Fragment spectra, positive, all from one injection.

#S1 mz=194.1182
58.066 ; intensité 15 (C3H8N+)
83.930 ; intensité 3
89.060 ; intensité 8
97.878 ; intensité 2
107.050 ; intensité 2 (C7H7O+ (loss of C4H9NO))
109.101 ; intensité 2 (C8H13+ (loss of C3H3NO2))
109.959 ; intensité 2
113.941 ; intensité 2
113.964 ; intensité 2
119.086 ; intensité 2
119.951 ; intensité 2
121.101 ; intensité 4 (C9H13+ (loss of C2H3NO2))
125.964 ; intensité 3
126.972 ; intensité 4
130.017 ; intensité 12
131.951 ; intensité 5
135.044 ; intensité 48 (C8H7O2+ (loss of C3H9N))
135.117 ; intensité 9 (C10H15+ (loss of CHNO2))
136.048 ; intensité 5
137.097 ; intensité 5 (C9H13O+ (loss of C2H3NO))
142.073 ; intensité 2
144.983 ; intensité 2
148.028 ; intensité 2
149.060 ; intensité 2 (C9H9O2+ (loss of C2H7N))
149.962 ; intensité 6
152.947 ; intensité 2
172.978 ; intensité 4
194.118 ; intensité 100 (C11H16NO2+ precursor)
ID: Ion formula probably C11H16NO2+. tR 3.6 min.
Possible structures (probability): 0.34 (3-carboxyphenyl)methyl-trimethylazanium, C[N+](C)(C)Cc1cccc(C(=O)O)c1 as [M]+; 0.12 (4-carboxyphenyl)methyl-trimethylazanium, C[N+](C)(C)Cc1ccc(C(=O)O)cc1 as [M]+; 0.05 1,3-Benzodioxolylbutanamine, CCC(N)Cc1ccc2c(c1)OCO2 as [M+H]+; 0.49 not listed

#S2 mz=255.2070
57.070 ; intensité 6 (C4H9+)
61.040 ; intensité 7
67.055 ; intensité 7 (C5H7+)
69.070 ; intensité 5 (C5H9+)
71.086 ; intensité 6 (C5H11+)
73.040 ; intensité 8 (C2H5N2O+)
73.065 ; intensité 6 (C4H9O+)
81.070 ; intensité 12 (C6H9+)
84.960 ; intensité 9
95.086 ; intensité 18 (C7H11+)
109.101 ; intensité 41 (C8H13+)
121.102 ; intensité 9 (C9H13+)
123.117 ; intensité 28 (C9H15+)
135.117 ; intensité 5 (C10H15+)
137.133 ; intensité 10 (C10H17+)
141.103 ; intensité 19 (C7H13N2O+)
155.118 ; intensité 6 (C8H15N2O+)
158.928 ; intensité 5
165.164 ; intensité 99 (C12H21+ (loss of C2H6N2O2))
166.167 ; intensité 14
182.191 ; intensité 9 (C12H24N+ (loss of C2H3NO2))
195.102 ; intensité 7
204.934 ; intensité 7
208.170 ; intensité 6 (C13H22NO+ (loss of CH5NO))
225.196 ; intensité 52 (C13H25N2O+ (loss of CH2O))
226.200 ; intensité 10
232.929 ; intensité 15
255.207 ; intensité 100 (C14H27N2O2+ precursor)
ID: Ion formula probably C14H27N2O2+. tR 3.7 min.

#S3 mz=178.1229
58.066 ; intensité 20 (C3H8N+)
61.070 ; intensité 4
64.978 ; intensité 4
88.022 ; intensité 13
89.922 ; intensité 4
91.054 ; intensité 11 (C7H7+ (loss of C4H9NO))
105.034 ; intensité 6 (C7H5O+ (loss of C4H11N))
110.021 ; intensité 5
119.049 ; intensité 60 (C8H7O+ (loss of C3H9N))
120.053 ; intensité 5
131.969 ; intensité 5
155.975 ; intensité 8
159.167 ; intensité 5
178.123 ; intensité 100 (C11H16NO+ precursor)
ID: The ion is C11H16NO+. This scan alone may not settle the call. tR 3.5 min.
Possible structures for C11H16NO [M]+ (probability): 0.30 trimethyl(phenacyl)azanium, C[N+](C)(C)CC(=O)c1ccccc1; 0.70 not listed

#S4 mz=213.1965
55.055 ; intensité 11 (C4H7+)
57.070 ; intensité 6 (C4H9+)
58.066 ; intensité 8 (C3H8N+)
61.040 ; intensité 23
69.070 ; intensité 18 (C5H9+)
72.081 ; intensité 9 (C4H10N+)
73.040 ; intensité 100 (C2H5N2O+)
79.054 ; intensité 6 (C6H7+)
81.070 ; intensité 15 (C6H9+)
82.945 ; intensité 12
83.086 ; intensité 25 (C6H11+)
88.076 ; intensité 11 (C4H10NO+)
95.086 ; intensité 31 (C7H11+)
96.081 ; intensité 6 (C6H10N+)
97.065 ; intensité 11 (C6H9O+)
97.101 ; intensité 25 (C7H13+)
100.112 ; intensité 9 (C6H14N+)
105.070 ; intensité 5 (C8H9+)
119.086 ; intensité 7
121.102 ; intensité 7 (C9H13+ (loss of C3H12N2O))
126.128 ; intensité 13 (C8H16N+ (loss of C4H9NO))
133.101 ; intensité 9
141.139 ; intensité 6 (C8H17N2+ (loss of C4H8O))
161.132 ; intensité 18
169.171 ; intensité 6 (C10H21N2+ (loss of C2H4O))
170.191 ; intensité 9 (C11H24N+ (loss of HNCO))
179.143 ; intensité 12
213.197 ; intensité 89 (C12H25N2O+ precursor)
ID: Likely formula C12H24N2O ([M+H]+, ion C12H25N2O+). tR 3.7 min.

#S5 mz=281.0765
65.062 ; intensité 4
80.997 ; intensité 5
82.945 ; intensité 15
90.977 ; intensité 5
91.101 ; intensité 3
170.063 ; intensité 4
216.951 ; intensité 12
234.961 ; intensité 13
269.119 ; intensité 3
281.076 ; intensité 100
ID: Reads as inorganic or metal-containing ion. This scan alone may not settle the call. tR 3.5 min.

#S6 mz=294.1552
80.948 ; intensité 3
90.977 ; intensité 31
105.019 ; intensité 2
115.039 ; intensité 2
129.019 ; intensité 6 (C5H5O4+)
133.050 ; intensité 7 (C5H9O4+)
157.050 ; intensité 100 (C7H9O4+)
158.053 ; intensité 6
158.964 ; intensité 11
171.138 ; intensité 4 (C10H19O2+)
185.045 ; intensité 2
203.092 ; intensité 13 (C9H15O5+ (loss of C3H9NO2))
204.095 ; intensité 2
226.952 ; intensité 2
ID: [M+NH4]+ of C12H20O7, probably Triethyl citrate, CCOC(=O)CC(O)(CC(=O)OCC)C(=O)OCC. tR 3.6 min.
Possible structures for C12H20O7 [M+NH4]+ (probability): 0.89 Triethyl citrate, CCOC(=O)CC(O)(CC(=O)OCC)C(=O)OCC; 0.11 not listed

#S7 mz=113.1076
55.055 ; intensité 4 (C4H7+ (loss of C2H6N2))
56.050 ; intensité 4
58.066 ; intensité 10 (C3H8N+ (loss of C3H5N))
62.024 ; intensité 5
68.050 ; intensité 9 (C4H6N+ (loss of C2H7N))
69.045 ; intensité 13 (C3H5N2+ (loss of C3H8))
69.071 ; intensité 3
70.066 ; intensité 53 (C4H8N+ (loss of C2H5N))
71.029 ; intensité 100
72.081 ; intensité 22 (C4H10N+ (loss of C2H3N))
72.937 ; intensité 22
78.081 ; intensité 5
79.054 ; intensité 7
80.035 ; intensité 10
82.014 ; intensité 3
85.076 ; intensité 29 (C4H9N2+ (loss of C2H4))
86.060 ; intensité 4
90.948 ; intensité 8
94.045 ; intensité 3
95.046 ; intensité 3
96.081 ; intensité 63 (C6H10N+ (loss of NH3))
97.084 ; intensité 3
100.024 ; intensité 5
113.108 ; intensité 32 (C6H13N2+ precursor)
ID: Likely formula C6H12N2 ([M+H]+, ion C6H13N2+). tR 3.7 min.

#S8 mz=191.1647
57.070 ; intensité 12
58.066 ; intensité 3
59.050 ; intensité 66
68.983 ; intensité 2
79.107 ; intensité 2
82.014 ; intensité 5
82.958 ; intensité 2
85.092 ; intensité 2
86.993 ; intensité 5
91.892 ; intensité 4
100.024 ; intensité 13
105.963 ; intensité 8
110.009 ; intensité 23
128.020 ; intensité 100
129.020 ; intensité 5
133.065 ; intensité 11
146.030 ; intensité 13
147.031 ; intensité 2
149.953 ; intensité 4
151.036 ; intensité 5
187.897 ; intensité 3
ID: Likely formula C10H22O3 ([M+H]+, ion C10H23O3+). Some main peaks are unassigned, so the spectrum may be mixed. tR 3.7 min.

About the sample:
Source: Homo sapiens
Acquired on: Q Exactive
Sample: material: serum
Dataset: U19 T1000 Serum Untargeted Metabolomics
